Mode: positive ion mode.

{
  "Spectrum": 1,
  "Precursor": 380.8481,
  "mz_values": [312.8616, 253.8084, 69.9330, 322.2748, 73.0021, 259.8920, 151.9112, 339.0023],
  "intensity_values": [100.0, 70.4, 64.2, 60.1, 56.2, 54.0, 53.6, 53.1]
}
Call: Likely inorganic or metal-containing ion. The spectrum may be mixed. Observed at 28.5 min. Energy setting: 23.

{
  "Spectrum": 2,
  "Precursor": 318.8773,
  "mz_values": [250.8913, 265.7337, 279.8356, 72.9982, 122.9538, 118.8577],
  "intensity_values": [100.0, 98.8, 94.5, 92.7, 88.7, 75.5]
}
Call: Likely inorganic or metal-containing ion. Observed at 28.8 min. Energy setting: 23.

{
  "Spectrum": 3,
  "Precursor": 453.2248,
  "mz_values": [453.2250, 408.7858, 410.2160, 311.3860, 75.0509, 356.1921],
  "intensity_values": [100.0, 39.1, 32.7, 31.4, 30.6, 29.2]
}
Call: Tentative composition C25H34NaO6+. Much of the strong signal is not assigned to this ion. Observed at 29.2 min. Energy setting: 23.

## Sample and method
Organism: Homo sapiens
Acquired on: Thermo Orbitrap Exploris 240
Strain: HFF-hTERT fibroblasts
Material: cultured fibroblast cells
Time: 24 hours post infection
Treatment: HCMV infection (TB40/E-GFP)
Sample: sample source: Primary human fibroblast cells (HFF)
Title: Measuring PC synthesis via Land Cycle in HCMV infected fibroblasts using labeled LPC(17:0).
